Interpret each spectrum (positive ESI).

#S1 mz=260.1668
104.0513 4 C7H6N+
116.0494 3 C8H6N+
119.0764 4
146.0556 7
147.0665 11
158.0633 5
159.0424 4 C10H7O2+
160.0569 2
161.0503 3
172.0747 3 C11H10NO+ loss of C5H12O
174.0657 3
175.0638 67
176.0730 7
183.1045 3
186.0595 10
187.0615 5
188.0729 18
189.0791 6
190.0872 4 C11H12NO2+ loss of C5H10
200.0752 6
214.0980 2
258.1434 3
260.1649 100 precursor
Annotation: Likely formula C16H21NO2 ([M+H]+, ion C16H22NO2+). RT 5.5 min.
Possible structures for C16H21NO2 [M+H]+ (probability): 0.37 2-heptyl-3-hydroxy-4(1H)-Quinolone, CCCCCCCc1nc2ccccc2c(O)c1O | 0.63 other

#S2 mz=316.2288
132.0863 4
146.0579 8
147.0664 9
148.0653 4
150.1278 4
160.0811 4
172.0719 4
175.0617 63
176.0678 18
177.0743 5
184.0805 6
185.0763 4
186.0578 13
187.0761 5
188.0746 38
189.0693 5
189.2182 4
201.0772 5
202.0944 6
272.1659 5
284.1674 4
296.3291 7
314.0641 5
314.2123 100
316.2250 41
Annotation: Likely calcium adduct ion: CaC17H35NNa+. RT 5.5 min.

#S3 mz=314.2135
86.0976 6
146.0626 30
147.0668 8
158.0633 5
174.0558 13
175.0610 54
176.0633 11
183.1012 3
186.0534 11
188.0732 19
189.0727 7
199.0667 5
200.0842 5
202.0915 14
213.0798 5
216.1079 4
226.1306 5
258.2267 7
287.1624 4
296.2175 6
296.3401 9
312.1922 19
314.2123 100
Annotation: Reads as metal adduct ion. RT 5.6 min.

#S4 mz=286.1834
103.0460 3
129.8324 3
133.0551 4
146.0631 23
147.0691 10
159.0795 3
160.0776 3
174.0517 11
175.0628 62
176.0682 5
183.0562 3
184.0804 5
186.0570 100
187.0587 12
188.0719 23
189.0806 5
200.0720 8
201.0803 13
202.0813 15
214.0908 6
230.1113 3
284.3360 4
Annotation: Likely calcium adduct ion: CaC15H29NNa+. RT 5.7 min.

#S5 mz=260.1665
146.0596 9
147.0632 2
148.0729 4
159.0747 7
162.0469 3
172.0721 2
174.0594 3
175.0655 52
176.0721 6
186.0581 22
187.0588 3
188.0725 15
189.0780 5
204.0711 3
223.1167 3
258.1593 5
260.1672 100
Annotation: Best ion formula, uncertain: C16H22NO2+. This scan alone may not settle the call. RT 5.6 min.

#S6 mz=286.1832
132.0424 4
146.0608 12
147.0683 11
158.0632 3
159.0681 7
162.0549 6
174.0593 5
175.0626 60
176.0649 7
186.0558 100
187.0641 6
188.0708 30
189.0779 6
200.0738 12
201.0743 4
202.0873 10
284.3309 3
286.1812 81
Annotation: Likely calcium adduct ion: CaC15H29NNa+. RT 5.7 min.

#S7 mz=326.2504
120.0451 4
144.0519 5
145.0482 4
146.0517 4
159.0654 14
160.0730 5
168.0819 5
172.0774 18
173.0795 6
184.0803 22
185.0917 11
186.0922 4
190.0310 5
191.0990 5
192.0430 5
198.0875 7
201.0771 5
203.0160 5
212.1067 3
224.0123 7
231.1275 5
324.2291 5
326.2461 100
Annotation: Best ion formula, uncertain: C22H32NO+. This scan alone may not settle the call. RT 5.7 min.

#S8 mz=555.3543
95.0857 3 C7H11+
169.0525 6
186.0835 4
187.0569 11 C6H12NaO5+
211.1300 35 C10H20NaO3+
212.1365 7
239.1597 22 C12H24NaO3+
255.1528 3
255.2444 3
270.1849 3
271.1888 4
313.0838 5
314.1095 3
339.1034 4
357.1901 34
358.1902 7
385.2276 17
407.2672 4 C20H39O8+
409.2954 71
410.2954 24
411.2095 3
423.2007 4
424.2067 4
436.7301 3
438.2273 3
451.2889 3
481.2905 3
555.3535 100 precursor
Annotation: [M+Na]+ of C28H52O9; a weak lead is CCCCCCCCCC(CC(=O)O)OC(=O)CC(CCCCCCC)OC1OC(C)C(O)C(O)C1O or something close to it. Class: Fatty Acyls. RT 5.7 min.
Possible structures for C28H52O9 [M+Na]+ (probability): 0.40 CCCCCCCCCC(CC(=O)O)OC(=O)CC(CCCCCCC)OC1OC(C)C(O)C(O)C1O | 0.15 CCCCCCCCCC(CC(=O)OC(CCCCCCC)CC(=O)O)OC1OC(C)C(O)C(O)C1O | 0.45 other

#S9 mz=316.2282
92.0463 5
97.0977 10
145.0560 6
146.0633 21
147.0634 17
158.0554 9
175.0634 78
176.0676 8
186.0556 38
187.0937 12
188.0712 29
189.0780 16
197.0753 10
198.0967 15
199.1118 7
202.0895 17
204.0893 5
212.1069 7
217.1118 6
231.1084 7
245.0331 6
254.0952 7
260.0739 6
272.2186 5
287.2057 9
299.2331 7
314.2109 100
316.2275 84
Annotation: Likely calcium adduct ion: CaC17H35NNa+. RT 5.6 min.

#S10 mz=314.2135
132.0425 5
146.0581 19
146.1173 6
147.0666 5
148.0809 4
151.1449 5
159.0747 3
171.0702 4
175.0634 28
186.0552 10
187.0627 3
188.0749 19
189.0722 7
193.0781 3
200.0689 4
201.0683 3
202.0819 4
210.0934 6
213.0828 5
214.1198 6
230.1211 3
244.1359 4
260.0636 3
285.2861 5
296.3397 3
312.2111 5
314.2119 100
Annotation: Best ion formula, uncertain: C20H28NO2+. RT 5.6 min.

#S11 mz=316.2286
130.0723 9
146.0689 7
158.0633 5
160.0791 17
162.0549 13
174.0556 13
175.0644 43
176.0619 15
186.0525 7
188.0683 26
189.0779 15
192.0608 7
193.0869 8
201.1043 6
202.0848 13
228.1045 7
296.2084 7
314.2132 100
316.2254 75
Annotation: Best ion formula, uncertain: C20H30NO2+. This scan alone may not settle the call. RT 5.6 min.

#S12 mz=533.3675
83.0812 10
95.0900 8
97.1006 7 C7H13+
109.0980 7
111.0817 11 C7H11O+
112.0807 7
113.0884 6
115.0900 5
123.1234 5
135.1155 38 C10H15+
136.1238 6
139.1448 5
143.1049 5 C8H15O2+
153.1277 86 C10H17O+
154.1315 5
163.1482 72 C12H19+
164.1525 9
171.1389 73 C10H19O2+
172.1518 11
181.1589 100 C12H21O+
182.1689 13
199.1713 59 C12H23O2+
258.1550 6
291.2162 5 C15H31O5+
341.1082 6
450.3686 5
512.3439 7
531.3891 7
Annotation: [M+H]+ of C28H52O9; a weak lead is CCCCCCCCCC(CC(=O)OC(CCCCCCC)CC(=O)O)OC1OC(C)C(O)C(O)C1O or something close to it. RT 5.7 min.
Possible structures for C28H52O9 [M+H]+ (probability): 0.26 CCCCCCCCCC(CC(=O)OC(CCCCCCC)CC(=O)O)OC1OC(C)C(O)C(O)C1O | 0.18 CCCCCCCCCC(CC(=O)O)OC(=O)CC(CCCCCCC)OC1OC(C)C(O)C(O)C1O | 0.56 other

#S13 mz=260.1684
118.0630 3
146.0579 3
147.0670 9
156.0742 3
159.0760 3
174.0563 3 C10H8NO2+ loss of C6H14
175.0648 38
176.0714 9 C10H10NO2+ loss of C6H12
186.0575 5
187.0587 2
188.0715 24 C11H10NO2+ loss of C5H12
189.0830 3
200.1037 3
201.0681 3
202.0881 5 C12H12NO2+ loss of C4H10
203.0887 2
244.1615 2
245.1737 2
258.1531 4
260.1659 100 precursor
Annotation: Likely formula C16H21NO2 ([M+H]+, ion C16H22NO2+). RT 5.7 min.
Possible structures for C16H21NO2 [M+H]+ (probability): 0.25 2-heptyl-3-hydroxy-4(1H)-Quinolone, CCCCCCCc1nc2ccccc2c(O)c1O | 0.75 other

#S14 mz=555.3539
87.9766 2
169.0478 3
172.0803 2
187.0585 7
205.0920 3
211.1319 50
212.1312 3
221.1595 3
239.1632 9
240.1619 2
260.1662 2
286.1788 2
293.1010 2
313.0951 3
337.7198 2
339.1685 3 C14H27O9+
357.1859 24 C16H30NaO7+
358.1918 3
385.2204 12
386.2227 5
409.2930 36 C22H42NaO5+
410.2988 8
411.3049 3
437.2231 2
492.7404 2
495.4040 2
553.3439 3
555.3496 100
Annotation: [M+Na]+ of C28H52O9; a weak lead is CCCCCCCCCC(CC(=O)O)OC(=O)CC(CCCCCCC)OC1OC(C)C(O)C(O)C1O or something close to it. RT 5.7 min.
Possible structures for C28H52O9 [M+Na]+ (probability): 0.40 CCCCCCCCCC(CC(=O)O)OC(=O)CC(CCCCCCC)OC1OC(C)C(O)C(O)C1O | 0.15 CCCCCCCCCC(CC(=O)OC(CCCCCCC)CC(=O)O)OC1OC(C)C(O)C(O)C1O | 0.45 other

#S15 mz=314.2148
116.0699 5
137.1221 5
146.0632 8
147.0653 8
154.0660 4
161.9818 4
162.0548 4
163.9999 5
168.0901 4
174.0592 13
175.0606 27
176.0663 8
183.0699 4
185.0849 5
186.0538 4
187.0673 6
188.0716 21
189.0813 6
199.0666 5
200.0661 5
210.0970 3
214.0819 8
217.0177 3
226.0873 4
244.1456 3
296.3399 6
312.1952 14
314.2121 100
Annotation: Reads as metal adduct ion. RT 5.6 min.

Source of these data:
Species: Pseudomonas aeruginosa
Mass spectrometer: microTOF LC
Run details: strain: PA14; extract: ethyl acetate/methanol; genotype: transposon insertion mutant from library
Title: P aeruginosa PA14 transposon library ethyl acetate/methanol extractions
